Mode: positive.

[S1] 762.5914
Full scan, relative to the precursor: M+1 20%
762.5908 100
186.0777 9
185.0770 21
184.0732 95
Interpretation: Likely the lipid PC 34:1 (C42H82NO8P, [M+H]+). What was isolated is the M+2 isotope of that ion. (p = 0.74). Retention time: 448 s. Energy setting: 21.

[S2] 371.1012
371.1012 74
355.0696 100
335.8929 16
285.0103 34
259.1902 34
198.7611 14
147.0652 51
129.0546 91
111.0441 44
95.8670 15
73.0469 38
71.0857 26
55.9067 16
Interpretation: No annotation. The spectrum may be mixed. Retention time: 659 s. Energy setting: 21.

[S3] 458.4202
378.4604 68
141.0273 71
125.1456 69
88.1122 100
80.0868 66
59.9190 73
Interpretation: Tentative composition C27H56NO4+. Some main peaks are unassigned, so the spectrum may be mixed. Retention time: 663 s. Energy setting: 21.

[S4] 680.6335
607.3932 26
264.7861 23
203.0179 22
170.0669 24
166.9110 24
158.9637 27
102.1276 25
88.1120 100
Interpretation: Tentative formulas, best first: C46H82NO2+ (33% of fragment height). The spectrum may be mixed. Retention time: 696 s. Energy setting: 21.

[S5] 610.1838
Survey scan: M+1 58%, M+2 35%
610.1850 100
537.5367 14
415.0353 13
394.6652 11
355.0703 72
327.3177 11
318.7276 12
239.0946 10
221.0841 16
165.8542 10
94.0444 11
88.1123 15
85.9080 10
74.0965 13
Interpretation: No confident match or formula. Retention time: 682 s. Energy setting: 21.

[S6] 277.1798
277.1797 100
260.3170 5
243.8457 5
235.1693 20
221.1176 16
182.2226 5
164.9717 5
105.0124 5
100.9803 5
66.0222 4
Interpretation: Tentative composition C17H25O3+. (p = 0.77). Retention time: 662 s. Energy setting: 21.
Assigned peaks: m/z 221.1176 C13H17O3+ (C4H8 lost); m/z 235.1693 C15H23O2+ (C2H2O lost); m/z 277.1797 C17H25O3+ precursor
Candidates for C17H24O3 [M+H]+, with the chance of each: 0.12 COc1c2c(cc3c1OC(C)(C)CC3)OC(C)(C)CC2; 0.03 COc1cc(CC=C(C)C)c(O)c2c1CCC(C)(C)O2; 0.85 something else

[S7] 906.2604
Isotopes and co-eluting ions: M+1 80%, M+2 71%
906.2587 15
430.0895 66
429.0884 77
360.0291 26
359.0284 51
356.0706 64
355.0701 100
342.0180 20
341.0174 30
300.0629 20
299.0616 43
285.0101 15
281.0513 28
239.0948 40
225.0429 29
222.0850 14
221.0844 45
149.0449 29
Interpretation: No annotation. Retention time: 551 s. Energy setting: 21.

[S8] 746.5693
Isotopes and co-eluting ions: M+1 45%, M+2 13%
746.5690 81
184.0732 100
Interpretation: C41H81NO8P+; most likely C41H80NO8P as [M+H]+. No structure assigned. Class: Glycerophospholipids. (p = 0.92). Retention time: 438 s. Energy setting: 21.
Assigned peaks: m/z 184.0732 C5H15NO4P+; m/z 746.5690 C41H81NO8P+ precursor

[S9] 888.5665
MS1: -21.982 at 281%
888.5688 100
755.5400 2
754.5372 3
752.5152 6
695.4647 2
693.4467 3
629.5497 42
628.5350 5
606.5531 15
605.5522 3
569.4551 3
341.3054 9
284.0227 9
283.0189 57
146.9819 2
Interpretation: [M+Na]+ of PI 36:1, C45H85O13P. What was isolated is the M+1 isotope of that ion. (p = 0.92). Retention time: 424 s. Energy setting: 21.

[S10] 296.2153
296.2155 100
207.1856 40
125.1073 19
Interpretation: Tentative formulas, best first: C16H30N3S+ (71% of fragment height). If C16H30N3S+: peaks explained: 207.1856 C13H23N2+, 125.1073 C7H13N2+. Retention time: 485 s. Energy setting: 21.

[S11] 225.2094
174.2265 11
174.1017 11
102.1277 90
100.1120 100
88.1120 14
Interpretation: No annotation. The spectrum may be mixed. Retention time: 624 s. Energy setting: 21.

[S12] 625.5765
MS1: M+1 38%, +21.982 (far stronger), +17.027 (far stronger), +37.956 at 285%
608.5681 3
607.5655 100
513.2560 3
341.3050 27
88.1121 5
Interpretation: Tentative composition C39H77O5+. Retention time: 563 s. Energy setting: 21.
Assigned peaks: m/z 341.3050 C21H41O3+; m/z 607.5655 C39H75O4+ (H2O lost)

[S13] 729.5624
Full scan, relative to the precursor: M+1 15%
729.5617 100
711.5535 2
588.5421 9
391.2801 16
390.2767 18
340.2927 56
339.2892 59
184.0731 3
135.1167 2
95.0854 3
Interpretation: Ion formula C41H79NO7P+; adduct and structure open. What was isolated is the M+1 isotope of that ion. Retention time: 469 s. Energy setting: 21.

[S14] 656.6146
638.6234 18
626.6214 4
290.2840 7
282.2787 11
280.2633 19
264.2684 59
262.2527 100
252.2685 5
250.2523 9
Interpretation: Tentative formulas, best first: C47H78N+ (58% of fragment height). The spectrum may be mixed. Retention time: 542 s. Energy setting: 21.

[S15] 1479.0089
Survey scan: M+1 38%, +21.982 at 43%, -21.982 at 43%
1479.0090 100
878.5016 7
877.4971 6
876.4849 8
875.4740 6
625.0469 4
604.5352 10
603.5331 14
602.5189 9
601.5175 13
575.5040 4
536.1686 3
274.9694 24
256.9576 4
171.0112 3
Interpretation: Tentative composition C81H148NaO17P2+. What was isolated is the M+1 isotope of that ion. Retention time: 641 s. Energy setting: 21.

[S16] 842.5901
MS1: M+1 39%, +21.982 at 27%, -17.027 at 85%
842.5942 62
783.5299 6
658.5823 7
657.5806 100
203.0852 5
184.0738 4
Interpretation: Tentative composition C46H85NO10P+. Class: Glycerophospholipids. (p = 0.88). Retention time: 467 s. Energy setting: 21.
Assigned peaks: m/z 184.0738 C5H15NO4P+; m/z 203.0852 C16H11+; m/z 657.5806 C43H77O4+; m/z 842.5942 C46H85NO10P+ precursor

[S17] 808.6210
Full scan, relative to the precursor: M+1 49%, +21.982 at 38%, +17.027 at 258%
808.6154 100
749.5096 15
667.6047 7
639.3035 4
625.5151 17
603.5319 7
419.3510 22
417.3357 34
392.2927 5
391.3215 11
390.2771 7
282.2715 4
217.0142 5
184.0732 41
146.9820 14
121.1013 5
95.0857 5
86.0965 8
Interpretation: Unassigned. Retention time: 517 s. Energy setting: 21.

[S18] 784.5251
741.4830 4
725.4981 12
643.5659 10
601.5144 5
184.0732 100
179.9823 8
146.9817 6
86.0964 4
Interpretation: Tentative composition C44H76NNaO7P+. (p = 0.65) The spectrum may be mixed. Retention time: 476 s. Energy setting: 21.
Assigned peaks: m/z 86.0964 C5H12N+; m/z 146.9817 C2H5NaO4P+; m/z 179.9823 C5H4NNaO3P+; m/z 643.5659 C42H75O4+; m/z 741.4830 C42H71NaO7P+ (C2H5N lost)

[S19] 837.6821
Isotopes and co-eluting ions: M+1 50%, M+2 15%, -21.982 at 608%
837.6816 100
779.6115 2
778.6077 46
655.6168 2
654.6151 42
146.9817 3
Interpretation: Likely the lipid SM 42:1;O2 (C47H95N2O6P, [M+Na]+). (p = 0.79). Retention time: 534 s. Energy setting: 21.
Assigned peaks: m/z 146.9817 C2H5NaO4P+; m/z 654.6151 C42H81NNaO2+; m/z 778.6077 C44H86NNaO6P+ (C3H9N lost); m/z 837.6816 C47H95N2NaO6P+ precursor

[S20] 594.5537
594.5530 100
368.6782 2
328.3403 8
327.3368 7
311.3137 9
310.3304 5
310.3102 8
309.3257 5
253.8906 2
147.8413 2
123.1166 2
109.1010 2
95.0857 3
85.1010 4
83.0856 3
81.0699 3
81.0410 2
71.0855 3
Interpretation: No confident match or formula. Retention time: 551 s. Energy setting: 21.

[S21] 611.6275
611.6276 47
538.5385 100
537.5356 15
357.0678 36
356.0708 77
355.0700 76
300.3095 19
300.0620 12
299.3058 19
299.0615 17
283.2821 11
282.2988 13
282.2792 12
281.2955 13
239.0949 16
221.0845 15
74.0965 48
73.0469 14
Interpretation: Unknown. The spectrum may be mixed. Retention time: 463 s. Energy setting: 21.

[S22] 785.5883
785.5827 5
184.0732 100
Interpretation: Likely the lipid PC 36:3 (C44H82NO8P, [M+H]+). What was isolated is the M+1 isotope of that ion. (p = 0.85) The spectrum may be mixed. Retention time: 471 s. Energy setting: 21.

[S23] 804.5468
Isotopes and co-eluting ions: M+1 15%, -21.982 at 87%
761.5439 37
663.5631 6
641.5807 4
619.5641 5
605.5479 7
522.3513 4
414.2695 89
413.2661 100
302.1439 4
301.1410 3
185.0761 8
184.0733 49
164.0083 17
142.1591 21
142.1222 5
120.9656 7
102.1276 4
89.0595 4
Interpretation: Not annotated. Retention time: 505 s. Energy setting: 21.

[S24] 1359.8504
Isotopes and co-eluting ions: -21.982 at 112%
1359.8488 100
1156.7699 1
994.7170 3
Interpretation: C68H124N2NaO23+; most likely C68H124N2O23 as [M+Na]+. No structure assigned. (p = 0.72). Retention time: 451 s. Energy setting: 21.
Assigned peaks: m/z 1156.7699 C60H111NNaO18+; m/z 1359.8488 C68H124N2NaO23+ precursor

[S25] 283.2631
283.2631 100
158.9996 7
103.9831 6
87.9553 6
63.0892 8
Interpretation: Tentative composition C18H35O2+. Retention time: 628 s. Energy setting: 21.

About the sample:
Sample origin: Homo sapiens; human cytomegalovirus
Mass spectrometer: Thermo Orbitrap Exploris 240
Study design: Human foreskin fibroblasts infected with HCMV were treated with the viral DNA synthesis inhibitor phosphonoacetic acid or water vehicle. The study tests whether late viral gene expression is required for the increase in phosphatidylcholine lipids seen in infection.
Sample: material: cultured primary fibroblast cells; treatment: HCMV infection with phosphonoacetic acid; method: positive mode, reversed phase C18; time: 72 hours post infection; dose: 100 ug/mL; strain: primary human foreskin fibroblasts (HFF)
Study: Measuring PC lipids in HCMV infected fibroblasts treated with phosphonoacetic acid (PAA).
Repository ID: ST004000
